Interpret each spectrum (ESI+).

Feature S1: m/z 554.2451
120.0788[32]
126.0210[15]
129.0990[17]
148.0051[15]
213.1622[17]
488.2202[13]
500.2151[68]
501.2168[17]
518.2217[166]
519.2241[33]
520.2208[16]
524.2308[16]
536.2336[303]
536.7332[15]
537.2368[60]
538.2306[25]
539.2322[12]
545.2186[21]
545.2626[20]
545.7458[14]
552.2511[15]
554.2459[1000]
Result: Losses from the precursor: H2O to 536.2336, 2 H2O to 518.2217, 3 H2O to 500.2151. Ranked ion formulas (unconfirmed): C33H33FN3O4+ (79% of fragment height). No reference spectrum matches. tR 297 s.

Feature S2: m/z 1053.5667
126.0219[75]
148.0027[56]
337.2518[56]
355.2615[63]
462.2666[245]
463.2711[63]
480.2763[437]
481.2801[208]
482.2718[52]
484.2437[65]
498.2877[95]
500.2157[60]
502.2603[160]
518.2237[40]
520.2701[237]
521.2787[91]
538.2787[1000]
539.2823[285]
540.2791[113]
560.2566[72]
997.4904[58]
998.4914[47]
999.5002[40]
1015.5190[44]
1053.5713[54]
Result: Ion formula C52H90N2NaO14S2+; adduct and structure open. Much of the strong signal is not assigned to this ion. tR 300 s.

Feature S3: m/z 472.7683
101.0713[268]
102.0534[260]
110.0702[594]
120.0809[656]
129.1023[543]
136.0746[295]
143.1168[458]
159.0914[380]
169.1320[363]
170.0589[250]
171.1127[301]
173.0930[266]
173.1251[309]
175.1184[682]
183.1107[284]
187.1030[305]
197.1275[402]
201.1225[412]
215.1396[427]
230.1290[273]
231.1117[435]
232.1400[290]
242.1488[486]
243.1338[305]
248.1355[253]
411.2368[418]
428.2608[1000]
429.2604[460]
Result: Small ions: 102.0534 C4H8NO2+, 101.0713 C4H9N2O+. Formula: undetermined. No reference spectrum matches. tR 243 s.

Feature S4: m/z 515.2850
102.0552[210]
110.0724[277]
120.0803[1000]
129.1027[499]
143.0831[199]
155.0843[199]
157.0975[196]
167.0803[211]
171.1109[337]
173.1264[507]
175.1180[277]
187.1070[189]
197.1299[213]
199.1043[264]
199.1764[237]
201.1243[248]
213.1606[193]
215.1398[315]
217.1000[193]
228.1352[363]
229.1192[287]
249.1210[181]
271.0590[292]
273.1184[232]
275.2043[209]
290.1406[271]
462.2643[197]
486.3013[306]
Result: Small ions: 102.0552 C4H8NO2+. Formula: undetermined. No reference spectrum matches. tR 274 s.

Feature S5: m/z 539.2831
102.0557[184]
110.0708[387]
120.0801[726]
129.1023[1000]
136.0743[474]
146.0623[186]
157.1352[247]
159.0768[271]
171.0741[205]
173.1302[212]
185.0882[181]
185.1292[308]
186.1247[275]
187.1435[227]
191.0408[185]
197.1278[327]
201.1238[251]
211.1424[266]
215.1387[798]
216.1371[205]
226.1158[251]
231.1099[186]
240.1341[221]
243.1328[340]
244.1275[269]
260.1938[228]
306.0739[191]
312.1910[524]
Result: Small ions: 102.0557 C4H8NO2+. Formula: undetermined. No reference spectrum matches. tR 248 s.

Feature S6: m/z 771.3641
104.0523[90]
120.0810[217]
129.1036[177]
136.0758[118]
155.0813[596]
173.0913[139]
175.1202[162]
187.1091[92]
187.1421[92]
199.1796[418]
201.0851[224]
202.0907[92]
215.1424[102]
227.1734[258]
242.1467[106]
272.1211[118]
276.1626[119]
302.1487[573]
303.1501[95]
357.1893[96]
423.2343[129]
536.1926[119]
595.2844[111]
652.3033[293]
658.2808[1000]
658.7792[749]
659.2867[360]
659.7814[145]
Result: Formula: undetermined. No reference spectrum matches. tR 292 s.

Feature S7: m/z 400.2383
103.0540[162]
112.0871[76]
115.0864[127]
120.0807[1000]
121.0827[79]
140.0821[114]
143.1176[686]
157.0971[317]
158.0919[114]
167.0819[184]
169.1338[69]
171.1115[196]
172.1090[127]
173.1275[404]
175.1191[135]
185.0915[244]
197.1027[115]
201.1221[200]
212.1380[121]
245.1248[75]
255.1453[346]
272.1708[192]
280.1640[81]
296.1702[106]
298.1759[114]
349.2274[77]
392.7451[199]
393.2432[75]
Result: Small ions: 115.0864 C5H11N2O+. Formula: undetermined. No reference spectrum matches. tR 238 s.

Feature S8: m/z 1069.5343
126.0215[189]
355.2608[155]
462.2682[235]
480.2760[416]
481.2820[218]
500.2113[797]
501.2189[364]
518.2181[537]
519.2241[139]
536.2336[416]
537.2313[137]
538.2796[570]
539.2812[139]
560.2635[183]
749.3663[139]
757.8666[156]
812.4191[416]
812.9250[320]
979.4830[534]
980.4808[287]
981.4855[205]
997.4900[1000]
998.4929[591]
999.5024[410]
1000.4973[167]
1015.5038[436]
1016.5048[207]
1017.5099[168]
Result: Tentative composition C52H90KN2O14S2+. This ion alone may not settle the call. (p = 0.73). tR 302 s.
Peak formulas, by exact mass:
- 126.0215 C2H8NO3S+
- 980.4808 C52H79KNO10S2+ (H11NO4 lost)
- 997.4900 C48H82KN2O13S2+ (C4H8O lost)
- 998.4929 C52H81KNO11S2+ (H9NO3 lost)
- 1017.5099 C48H86KN2O14S2+ (C4H4 lost)

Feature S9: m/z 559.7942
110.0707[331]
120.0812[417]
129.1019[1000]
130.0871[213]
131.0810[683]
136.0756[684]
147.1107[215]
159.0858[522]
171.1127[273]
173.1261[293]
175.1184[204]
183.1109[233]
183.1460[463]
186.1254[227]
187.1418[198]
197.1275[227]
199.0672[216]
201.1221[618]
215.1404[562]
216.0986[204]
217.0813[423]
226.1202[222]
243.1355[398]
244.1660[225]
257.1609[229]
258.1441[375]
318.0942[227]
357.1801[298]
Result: Formula: undetermined. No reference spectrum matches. tR 251 s.

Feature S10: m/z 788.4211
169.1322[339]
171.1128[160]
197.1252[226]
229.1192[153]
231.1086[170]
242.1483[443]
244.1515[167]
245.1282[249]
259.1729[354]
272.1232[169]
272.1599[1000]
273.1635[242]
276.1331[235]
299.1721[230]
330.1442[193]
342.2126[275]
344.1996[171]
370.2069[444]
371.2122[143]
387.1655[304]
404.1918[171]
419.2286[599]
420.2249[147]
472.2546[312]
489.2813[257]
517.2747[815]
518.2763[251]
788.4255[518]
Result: Tentative composition C37H58N9O10+. (p = 0.53). tR 278 s.
Peak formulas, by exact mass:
- 171.1128 C8H15N2O2+
- 245.1282 C14H17N2O2+
- 788.4255 precursor

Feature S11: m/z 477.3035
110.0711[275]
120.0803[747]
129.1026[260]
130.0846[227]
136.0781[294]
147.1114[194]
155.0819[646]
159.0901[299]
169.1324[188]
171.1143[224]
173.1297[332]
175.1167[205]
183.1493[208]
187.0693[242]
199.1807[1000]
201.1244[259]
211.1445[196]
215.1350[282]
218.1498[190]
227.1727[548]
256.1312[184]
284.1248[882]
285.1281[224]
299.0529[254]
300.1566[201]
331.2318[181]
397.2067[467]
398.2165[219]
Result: Small ions: 147.1114 C6H15N2O2+. Formula: undetermined. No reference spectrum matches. tR 267 s.

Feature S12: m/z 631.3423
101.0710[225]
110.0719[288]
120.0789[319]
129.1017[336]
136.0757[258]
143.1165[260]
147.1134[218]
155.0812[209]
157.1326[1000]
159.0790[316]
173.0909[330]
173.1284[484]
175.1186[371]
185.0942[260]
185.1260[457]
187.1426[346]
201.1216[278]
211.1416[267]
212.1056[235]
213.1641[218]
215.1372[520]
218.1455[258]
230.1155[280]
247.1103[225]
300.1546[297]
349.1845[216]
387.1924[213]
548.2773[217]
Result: Small ions: 101.0710 C4H9N2O+. Formula: undetermined. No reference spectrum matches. tR 282 s.

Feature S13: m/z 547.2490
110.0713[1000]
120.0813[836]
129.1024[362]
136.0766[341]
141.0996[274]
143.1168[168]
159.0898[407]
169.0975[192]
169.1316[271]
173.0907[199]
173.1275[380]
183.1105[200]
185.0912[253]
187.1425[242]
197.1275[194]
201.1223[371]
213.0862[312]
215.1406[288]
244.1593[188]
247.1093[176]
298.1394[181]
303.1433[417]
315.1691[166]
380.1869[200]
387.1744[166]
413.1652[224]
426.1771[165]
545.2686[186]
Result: Ranked ion formulas (unconfirmed): C24H39N2O12+ (92% of fragment height). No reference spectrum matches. tR 253 s.

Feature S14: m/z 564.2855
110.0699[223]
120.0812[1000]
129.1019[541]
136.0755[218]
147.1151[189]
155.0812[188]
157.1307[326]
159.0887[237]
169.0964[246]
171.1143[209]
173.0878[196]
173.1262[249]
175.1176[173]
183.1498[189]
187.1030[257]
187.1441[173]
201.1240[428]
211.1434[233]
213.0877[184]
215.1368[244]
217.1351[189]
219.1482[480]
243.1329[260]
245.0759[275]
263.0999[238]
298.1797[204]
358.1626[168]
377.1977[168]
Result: Formula: undetermined. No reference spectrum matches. tR 279 s.

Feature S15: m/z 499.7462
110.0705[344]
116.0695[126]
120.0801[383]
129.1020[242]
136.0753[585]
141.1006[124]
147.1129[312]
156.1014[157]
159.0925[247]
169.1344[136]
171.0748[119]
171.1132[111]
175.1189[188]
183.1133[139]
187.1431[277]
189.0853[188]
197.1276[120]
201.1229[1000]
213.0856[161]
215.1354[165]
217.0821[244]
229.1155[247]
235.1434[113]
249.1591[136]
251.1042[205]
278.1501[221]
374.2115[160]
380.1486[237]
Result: Small ions: 116.0695 C5H10NO2+. Formula: undetermined. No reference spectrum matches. tR 273 s.

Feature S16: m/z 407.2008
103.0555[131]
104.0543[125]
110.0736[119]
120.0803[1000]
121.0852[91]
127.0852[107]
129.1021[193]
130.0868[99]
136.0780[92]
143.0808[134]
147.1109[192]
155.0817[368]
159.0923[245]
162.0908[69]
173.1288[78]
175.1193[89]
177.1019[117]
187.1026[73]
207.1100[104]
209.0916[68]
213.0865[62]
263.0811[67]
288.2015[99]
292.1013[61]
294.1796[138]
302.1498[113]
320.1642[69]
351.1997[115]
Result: Small ions: 147.1109 C6H15N2O2+. Ranked ion formulas (unconfirmed): C17H31N2O9+ (92% of fragment height). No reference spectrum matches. tR 264 s.

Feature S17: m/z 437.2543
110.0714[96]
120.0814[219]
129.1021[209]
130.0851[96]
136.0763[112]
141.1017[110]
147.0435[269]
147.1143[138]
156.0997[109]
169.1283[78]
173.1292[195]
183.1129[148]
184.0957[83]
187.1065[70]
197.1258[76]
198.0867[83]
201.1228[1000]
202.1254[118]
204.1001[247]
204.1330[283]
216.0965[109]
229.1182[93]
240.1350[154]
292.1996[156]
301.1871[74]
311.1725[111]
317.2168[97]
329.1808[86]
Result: Ranked ion formulas (unconfirmed): C25H33N4O3+ (92% of fragment height). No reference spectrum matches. tR 237 s.

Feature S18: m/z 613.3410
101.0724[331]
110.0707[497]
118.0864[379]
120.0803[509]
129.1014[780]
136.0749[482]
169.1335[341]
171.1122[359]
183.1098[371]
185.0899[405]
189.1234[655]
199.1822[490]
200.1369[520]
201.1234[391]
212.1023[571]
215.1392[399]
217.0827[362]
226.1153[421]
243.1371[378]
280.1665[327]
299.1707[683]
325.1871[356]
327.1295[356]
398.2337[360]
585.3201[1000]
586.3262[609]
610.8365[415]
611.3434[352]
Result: Losses from the precursor: HCN to 586.3262. Small ions: 118.0864 C5H12NO2+, 101.0724 C4H9N2O+. Formula: undetermined. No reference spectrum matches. tR 246 s.

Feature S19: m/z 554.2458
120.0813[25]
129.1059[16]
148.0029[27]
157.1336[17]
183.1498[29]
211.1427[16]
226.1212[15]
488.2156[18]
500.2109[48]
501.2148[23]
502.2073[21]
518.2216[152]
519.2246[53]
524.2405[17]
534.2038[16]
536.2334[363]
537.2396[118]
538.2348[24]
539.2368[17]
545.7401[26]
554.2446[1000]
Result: Losses from the precursor: H2O to 536.2334, 2 H2O to 518.2216, 3 H2O to 500.2109. Formula: undetermined. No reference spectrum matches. tR 298 s.

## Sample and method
Species: Mus musculus
Mass spectrometer: maXis
Preparation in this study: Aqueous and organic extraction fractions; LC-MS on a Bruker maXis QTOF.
Sample metadata: extract: aqueous
Data set: Mouse dataset
Tags: Mouse
